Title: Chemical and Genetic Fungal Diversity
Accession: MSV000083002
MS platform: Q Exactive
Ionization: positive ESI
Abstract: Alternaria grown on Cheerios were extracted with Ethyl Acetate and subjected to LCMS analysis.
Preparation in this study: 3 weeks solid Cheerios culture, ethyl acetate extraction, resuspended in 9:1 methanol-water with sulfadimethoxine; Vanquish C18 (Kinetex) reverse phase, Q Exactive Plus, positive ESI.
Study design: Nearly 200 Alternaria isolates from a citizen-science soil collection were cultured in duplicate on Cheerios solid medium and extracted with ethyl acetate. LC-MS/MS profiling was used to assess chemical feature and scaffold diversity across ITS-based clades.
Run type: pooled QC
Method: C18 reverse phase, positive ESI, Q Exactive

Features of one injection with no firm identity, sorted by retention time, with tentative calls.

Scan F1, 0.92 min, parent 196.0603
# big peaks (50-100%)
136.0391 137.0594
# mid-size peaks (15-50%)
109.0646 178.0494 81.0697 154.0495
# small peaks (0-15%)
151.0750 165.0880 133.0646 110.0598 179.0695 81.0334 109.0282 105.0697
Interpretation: Precursor loses H2O to 178.0494, C2H2O to 154.0495, C2H4O2 to 136.0391. Tentatively N-Acetyl Mesalazine, CC(=O)Nc1ccc(O)c(C(=O)O)c1 or a related isomer (C9H9NO4, [M+H]+).
Possible structures for C9H9NO4 [M+H]+ (probability): 4-acetamidosalicylic acid, CC(=O)Nc1ccc(C(=O)O)c(O)c1 0.09 | N-Acetyl Mesalazine, CC(=O)Nc1ccc(O)c(C(=O)O)c1 0.07 | 3-Acetamido-4-hydroxybenzoic acid, CC(=O)Nc1cc(C(=O)O)ccc1O 0.03 | other 0.81

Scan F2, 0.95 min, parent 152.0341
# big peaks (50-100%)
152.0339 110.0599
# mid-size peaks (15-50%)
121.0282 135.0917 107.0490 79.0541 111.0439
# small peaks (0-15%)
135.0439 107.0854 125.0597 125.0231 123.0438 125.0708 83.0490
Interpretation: Precursor loses HCN to 125.0231. Low-mass fragments fit 125.0231 C6H5O3+.

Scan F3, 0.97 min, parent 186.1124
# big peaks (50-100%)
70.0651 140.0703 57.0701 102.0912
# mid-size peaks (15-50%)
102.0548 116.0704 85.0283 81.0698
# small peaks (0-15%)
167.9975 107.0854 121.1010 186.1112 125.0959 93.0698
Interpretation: Precursor loses C2H6O to 140.0703, C5H7NO3 to 57.0701. Ion C9H16NO3+, likely [M+H]+ of C9H15NO3; structure open.

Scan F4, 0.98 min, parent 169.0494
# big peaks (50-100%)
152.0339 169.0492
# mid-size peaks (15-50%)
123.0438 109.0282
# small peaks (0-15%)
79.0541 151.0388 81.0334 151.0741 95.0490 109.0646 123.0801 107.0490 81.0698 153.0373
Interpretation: Precursor loses H2O to 151.0388, CH2O2 to 123.0438, C2H4O2 to 109.0282. Ion C8H9O4+, likely [M+H]+ of C8H8O4; structure open.

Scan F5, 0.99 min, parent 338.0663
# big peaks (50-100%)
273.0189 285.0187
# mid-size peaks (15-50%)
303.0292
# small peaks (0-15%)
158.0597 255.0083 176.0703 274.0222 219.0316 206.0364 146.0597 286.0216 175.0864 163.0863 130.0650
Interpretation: Precursor loses H2O + NH3 to 303.0292. Ion C12H18Cl2N3O4+, likely [M+NH4]+ of C12H14Cl2N2O4; structure open.
Possible structures for C12H14Cl2N2O4 [M+NH4]+ (probability): NC(=O)c1ccc(C(O)C(CO)NC(=O)C(Cl)Cl)cc1 0.18 | O=CNc1ccc(C(O)C(CO)NC(=O)C(Cl)Cl)cc1 (in silico) 0.12 | other 0.70

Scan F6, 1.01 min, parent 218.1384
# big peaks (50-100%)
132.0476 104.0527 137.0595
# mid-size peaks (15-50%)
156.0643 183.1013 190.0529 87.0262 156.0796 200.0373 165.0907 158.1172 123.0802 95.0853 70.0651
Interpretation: Precursor loses H2O + NH3 to 183.1013, C2H4O2 to 158.1172. Ion formula C10H20NO4+; adduct and structure open.

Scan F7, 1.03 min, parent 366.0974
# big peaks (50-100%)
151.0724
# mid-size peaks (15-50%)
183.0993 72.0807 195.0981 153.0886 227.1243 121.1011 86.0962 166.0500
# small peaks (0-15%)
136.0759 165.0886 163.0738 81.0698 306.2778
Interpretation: Low-mass fragments fit 136.0759 C8H10NO+, 121.1011 C9H13+, 86.0962 C5H12N+, 81.0698 C6H9+, 72.0807 C4H10N+. Often a marker: 86.0962 (leucine or isoleucine immonium); isomers are possible.

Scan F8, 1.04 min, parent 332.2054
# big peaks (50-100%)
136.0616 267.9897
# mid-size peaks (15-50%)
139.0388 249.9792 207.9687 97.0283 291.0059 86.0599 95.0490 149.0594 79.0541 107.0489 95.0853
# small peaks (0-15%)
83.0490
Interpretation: Best ion formula, uncertain: C16H30NO6+. A better scan would help confirm this.

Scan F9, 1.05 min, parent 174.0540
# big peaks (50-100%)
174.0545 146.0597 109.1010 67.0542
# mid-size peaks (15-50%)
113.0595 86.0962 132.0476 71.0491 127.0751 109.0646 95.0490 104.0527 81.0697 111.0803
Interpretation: Precursor loses CO to 146.0597. Best ion formula, uncertain: C10H8NO2+. A better scan would help confirm this. Some main peaks are unassigned, so the spectrum may be mixed.

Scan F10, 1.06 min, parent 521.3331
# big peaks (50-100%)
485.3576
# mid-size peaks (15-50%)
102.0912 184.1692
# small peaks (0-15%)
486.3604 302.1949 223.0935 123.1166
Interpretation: Precursor loses HCl to 485.3576. Low-mass fragments fit 102.0912 C5H12NO+.

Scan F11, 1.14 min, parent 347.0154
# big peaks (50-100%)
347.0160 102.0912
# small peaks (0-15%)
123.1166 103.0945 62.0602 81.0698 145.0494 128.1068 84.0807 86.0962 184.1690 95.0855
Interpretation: Low-mass fragments fit 123.1166 C9H15+, 102.0912 C5H12NO+, 62.0602 C2H8NO+.

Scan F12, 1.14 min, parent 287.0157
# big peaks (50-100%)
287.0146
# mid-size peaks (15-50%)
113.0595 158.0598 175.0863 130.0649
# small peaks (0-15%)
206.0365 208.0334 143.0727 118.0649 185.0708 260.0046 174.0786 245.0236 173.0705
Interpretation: Precursor loses HCN to 260.0046.

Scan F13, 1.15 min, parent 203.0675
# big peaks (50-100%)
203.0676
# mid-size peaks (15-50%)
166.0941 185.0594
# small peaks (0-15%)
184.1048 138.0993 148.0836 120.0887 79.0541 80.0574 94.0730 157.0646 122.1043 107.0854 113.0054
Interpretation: Best ion formula, uncertain: C10H12NaO3+. A better scan would help confirm this.

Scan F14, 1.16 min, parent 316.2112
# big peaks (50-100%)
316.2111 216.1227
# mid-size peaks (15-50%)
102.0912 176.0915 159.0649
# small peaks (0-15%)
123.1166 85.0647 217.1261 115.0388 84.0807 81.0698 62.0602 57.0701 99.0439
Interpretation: [M+H]+ of C16H29NO5; best candidate, uncertain: COC(=O)CCC(=O)OCCN1C(C)(C)CC(O)CC1(C)C.
Possible structures for C16H29NO5 [M+H]+ (probability): COC(=O)CCC(=O)OCCN1C(C)(C)CC(O)CC1(C)C 0.64 | C=C(CC(=O)OC)OOCCN1C(C)(C)CC(O)CC1(C)C 0.06 | COC(=O)CCC(=O)OCCN1C(C)(C)CCC(O)C1(C)C 0.03 | other 0.27

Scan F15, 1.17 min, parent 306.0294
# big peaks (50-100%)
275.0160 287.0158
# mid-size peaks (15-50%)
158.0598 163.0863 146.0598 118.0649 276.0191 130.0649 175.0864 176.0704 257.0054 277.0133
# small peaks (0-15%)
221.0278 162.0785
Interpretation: Low-mass fragments fit 130.0649 C9H8N+, 118.0649 C8H8N+. Often a marker: 130.0649 (indole methylene); isomers are possible.

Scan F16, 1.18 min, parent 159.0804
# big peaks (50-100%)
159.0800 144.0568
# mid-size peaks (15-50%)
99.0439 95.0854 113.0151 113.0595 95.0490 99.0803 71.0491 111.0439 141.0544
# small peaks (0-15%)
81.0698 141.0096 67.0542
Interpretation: Ion C11H11O+, likely [M+H]+ of C11H10O; structure open.

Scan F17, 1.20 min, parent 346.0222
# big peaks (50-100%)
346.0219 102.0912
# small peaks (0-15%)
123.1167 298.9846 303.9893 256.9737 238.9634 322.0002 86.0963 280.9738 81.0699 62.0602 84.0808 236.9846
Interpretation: Low-mass fragments fit 123.1167 C9H15+, 102.0912 C5H12NO+, 86.0963 C5H12N+, 81.0699 C6H9+, 62.0602 C2H8NO+. Ranked ion formulas (unconfirmed): C12H12NO9S+ 0.23.

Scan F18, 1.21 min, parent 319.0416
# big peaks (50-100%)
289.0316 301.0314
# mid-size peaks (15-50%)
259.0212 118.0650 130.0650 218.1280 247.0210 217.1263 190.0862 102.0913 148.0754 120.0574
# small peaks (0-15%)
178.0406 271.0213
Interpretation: Reads as metal adduct ion.

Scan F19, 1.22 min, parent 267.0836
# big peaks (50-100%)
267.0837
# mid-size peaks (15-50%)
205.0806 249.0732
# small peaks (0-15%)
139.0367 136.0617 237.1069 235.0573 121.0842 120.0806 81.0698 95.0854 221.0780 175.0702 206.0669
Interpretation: Precursor loses H2O to 249.0732, CH4O to 235.0573. Ion C11H16NaO6+, likely [M+Na]+ of C11H16O6; structure open.

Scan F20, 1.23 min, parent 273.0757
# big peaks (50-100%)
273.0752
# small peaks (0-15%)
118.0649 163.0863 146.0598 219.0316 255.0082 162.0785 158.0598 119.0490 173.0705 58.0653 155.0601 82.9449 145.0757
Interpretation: Reads as calcium adduct ion (CaC9H17N2O5+).

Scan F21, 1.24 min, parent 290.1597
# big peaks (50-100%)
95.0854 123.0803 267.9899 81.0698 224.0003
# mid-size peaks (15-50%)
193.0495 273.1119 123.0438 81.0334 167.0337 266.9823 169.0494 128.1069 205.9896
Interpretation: Precursor loses C6H10O5 to 128.1069. Best ion formula, uncertain: C13H24NO6+. Some main peaks are unassigned, so the spectrum may be mixed.

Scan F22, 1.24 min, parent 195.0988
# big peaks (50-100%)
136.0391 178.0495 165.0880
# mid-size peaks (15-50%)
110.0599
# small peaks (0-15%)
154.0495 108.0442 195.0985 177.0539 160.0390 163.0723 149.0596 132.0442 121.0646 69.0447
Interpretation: Precursor loses CH2O to 165.0880. Best ion formula, uncertain: C9H16NaO3+. A better scan would help confirm this. Some main peaks are unassigned, so the spectrum may be mixed.

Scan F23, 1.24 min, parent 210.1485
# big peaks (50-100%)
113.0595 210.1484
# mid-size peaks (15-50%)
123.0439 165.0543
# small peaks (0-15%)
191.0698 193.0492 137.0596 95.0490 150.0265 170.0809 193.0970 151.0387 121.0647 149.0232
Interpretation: Ion formula C12H20NO2+; adduct and structure open. A better scan would help confirm this.

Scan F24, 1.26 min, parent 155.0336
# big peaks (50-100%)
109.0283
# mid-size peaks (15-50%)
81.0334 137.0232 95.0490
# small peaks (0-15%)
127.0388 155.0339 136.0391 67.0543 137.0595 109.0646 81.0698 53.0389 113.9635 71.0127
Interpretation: Precursor loses H2O to 137.0232, CO to 127.0388, CH2O2 to 109.0283, C2H2O3 to 81.0334. Ion C7H7O4+, likely [M+H]+ of C7H6O4; structure open.

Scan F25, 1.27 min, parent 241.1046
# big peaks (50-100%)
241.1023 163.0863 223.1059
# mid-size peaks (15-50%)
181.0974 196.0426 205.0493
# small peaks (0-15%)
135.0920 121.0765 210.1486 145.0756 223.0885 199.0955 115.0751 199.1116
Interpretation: Low-mass fragments fit 145.0756 C9H9N2+, 135.0920 C8H11N2+, 115.0751 C6H11O2+.

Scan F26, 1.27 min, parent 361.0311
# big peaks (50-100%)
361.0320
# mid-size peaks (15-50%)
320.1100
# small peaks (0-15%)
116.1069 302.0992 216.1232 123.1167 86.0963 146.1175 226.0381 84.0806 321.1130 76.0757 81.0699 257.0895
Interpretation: Low-mass fragments fit 146.1175 C7H16NO2+, 123.1167 C9H15+, 116.1069 C6H14NO+, 86.0963 C5H12N+, 84.0806 C5H10N+, 81.0699 C6H9+, 76.0757 C3H10NO+.

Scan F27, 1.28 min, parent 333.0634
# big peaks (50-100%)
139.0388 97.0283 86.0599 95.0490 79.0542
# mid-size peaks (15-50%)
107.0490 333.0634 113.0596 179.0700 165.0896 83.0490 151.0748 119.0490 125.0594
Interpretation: Low-mass fragments fit 139.0388 C7H7O3+, 113.0596 C6H9O2+, 107.0490 C7H7O+, 97.0283 C5H5O2+, 95.0490 C6H7O+, 86.0599 C4H8NO+, 83.0490 C5H7O+, 79.0542 C6H7+.

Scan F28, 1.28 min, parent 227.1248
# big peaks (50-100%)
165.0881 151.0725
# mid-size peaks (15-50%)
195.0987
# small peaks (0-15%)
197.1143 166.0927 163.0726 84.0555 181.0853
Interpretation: Precursor loses CH4O to 195.0987. Ranked ion formulas (unconfirmed): C10H20NaO4+ 0.11.

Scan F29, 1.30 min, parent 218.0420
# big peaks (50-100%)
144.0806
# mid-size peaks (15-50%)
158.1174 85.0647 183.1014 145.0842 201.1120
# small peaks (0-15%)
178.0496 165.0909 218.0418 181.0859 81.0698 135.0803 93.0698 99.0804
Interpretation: Ion C9H9NNaO4+, likely [M+Na]+ of C9H9NO4; structure open. Some main peaks are unassigned, so the spectrum may be mixed.
